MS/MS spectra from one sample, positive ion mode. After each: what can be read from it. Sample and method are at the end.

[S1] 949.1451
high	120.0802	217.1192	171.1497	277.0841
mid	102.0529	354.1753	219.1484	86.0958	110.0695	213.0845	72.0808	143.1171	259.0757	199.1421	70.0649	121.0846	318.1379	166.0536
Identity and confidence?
By mass alone: 120.0802 C8H10N+, 86.0958 C5H12N+, 72.0808 C4H10N+, 70.0649 C4H8N+. Retention 5.3 min.

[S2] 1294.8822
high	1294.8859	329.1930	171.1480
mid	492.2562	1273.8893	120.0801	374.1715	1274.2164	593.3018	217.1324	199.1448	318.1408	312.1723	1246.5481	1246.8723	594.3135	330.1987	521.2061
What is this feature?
Mass differences fit CH4S to 1246.8723. By mass alone: 120.0801 C8H10N+. Retention 5.4 min.

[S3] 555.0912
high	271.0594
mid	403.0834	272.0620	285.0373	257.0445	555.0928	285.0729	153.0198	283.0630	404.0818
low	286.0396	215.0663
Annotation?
Best ion formula, uncertain: C30H19O11+. Retention 5.4 min.
Assigned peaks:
  257.0445 C14H9O5+
  271.0594 C15H11O5+
  285.0373 C15H9O6+
  555.0928 C30H19O11+ (precursor)

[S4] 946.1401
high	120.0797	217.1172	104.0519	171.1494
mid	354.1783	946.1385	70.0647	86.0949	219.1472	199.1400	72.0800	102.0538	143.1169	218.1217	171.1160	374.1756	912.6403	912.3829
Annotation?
By mass alone: 171.1160 C13H15+, 120.0797 C8H10N+, 102.0538 C4H8NO2+, 72.0800 C4H10N+, 70.0647 C4H8N+. Retention 5.5 min.

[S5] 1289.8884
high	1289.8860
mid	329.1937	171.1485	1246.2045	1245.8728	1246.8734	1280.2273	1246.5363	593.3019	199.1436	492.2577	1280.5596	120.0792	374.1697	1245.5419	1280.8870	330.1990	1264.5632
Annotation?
Mass differences fit HNCO to 1246.8734. By mass alone: 171.1485 C9H19N2O+, 120.0792 C8H10N+. Retention 5.5 min.

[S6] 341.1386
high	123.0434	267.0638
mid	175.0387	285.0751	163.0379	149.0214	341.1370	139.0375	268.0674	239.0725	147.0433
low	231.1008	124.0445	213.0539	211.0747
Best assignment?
[M+H]+ of C20H20O5; a weak lead is 5-Deoxykievitone, CC(C)=CCc1c(O)ccc2c1OCC(c1ccc(O)cc1O)C2=O or something close to it. Likely class: Isoflavonoids. Retention 5.7 min.
Structure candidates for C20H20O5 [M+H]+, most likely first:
  5-Deoxykievitone, CC(C)=CCc1c(O)ccc2c1OCC(c1ccc(O)cc1O)C2=O, p=24%
  CC(C)=CCc1c(O)ccc2c1OC(=O)C(c1ccc(O)cc1O)C2, p=5%
  2'-hydroxyneobavaisoflavanone, CC(C)=CCc1c(O)ccc(C2COc3cc(O)ccc3C2=O)c1O, p=4%
  CC(C)=CCc1cc2c(cc1O)OCC(c1ccc(O)cc1O)C2=O, p=3%
  something else, p=64%
Assigned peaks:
  123.0434 C7H7O2+
  139.0375 C7H7O3+
  147.0433 C9H7O2+
  163.0379 C9H7O3+
  175.0387 C10H7O3+
  211.0747 C14H11O2+
  213.0539 C13H9O3+
  231.1008 C14H15O3+
  267.0638 C16H11O4+
  285.0751 C16H13O5+
  341.1370 C20H21O5+ (precursor)

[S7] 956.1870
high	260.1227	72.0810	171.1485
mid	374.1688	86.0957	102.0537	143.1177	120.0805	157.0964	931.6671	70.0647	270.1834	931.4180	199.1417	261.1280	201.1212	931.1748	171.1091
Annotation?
By mass alone: 171.1485 C9H19N2O+, 157.0964 C7H13N2O2+, 143.1177 C7H15N2O+, 120.0805 C8H10N+, 102.0537 C4H8NO2+, 86.0957 C5H12N+, 72.0810 C4H10N+, 70.0647 C4H8N+. Retention 5.8 min.

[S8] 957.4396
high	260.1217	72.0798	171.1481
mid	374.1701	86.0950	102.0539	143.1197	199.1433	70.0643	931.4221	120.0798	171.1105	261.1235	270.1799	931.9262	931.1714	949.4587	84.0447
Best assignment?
By mass alone: 120.0798 C8H10N+, 102.0539 C4H8NO2+, 84.0447 C4H6NO+, 72.0798 C4H10N+, 70.0643 C4H8N+. Retention 5.8 min.

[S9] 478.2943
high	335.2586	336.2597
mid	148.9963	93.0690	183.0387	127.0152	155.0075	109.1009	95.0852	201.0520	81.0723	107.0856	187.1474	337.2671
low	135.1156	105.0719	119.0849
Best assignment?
Best ion formula, uncertain: C23H45NO7P+. A better scan would help confirm this. Retention 7.1 min.

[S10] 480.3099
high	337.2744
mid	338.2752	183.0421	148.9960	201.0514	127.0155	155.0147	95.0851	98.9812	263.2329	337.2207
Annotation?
Best ion formula, uncertain: C23H47NO7P+. A better scan would help confirm this. Retention 7.5 min.

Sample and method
Source given for the study: food metagenome
Mass spectrometer: maXis
Study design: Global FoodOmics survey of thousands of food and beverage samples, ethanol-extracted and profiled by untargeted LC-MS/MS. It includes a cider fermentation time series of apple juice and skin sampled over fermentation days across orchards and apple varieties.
Run details: material: food; extract: ethanol-water; method: C18 reverse phase, positive ESI, maXis Impact HD
Project: GFOP - Food - Plate1-26;28
Tags: Food, Global FoodOmics, GFOP, Beverage
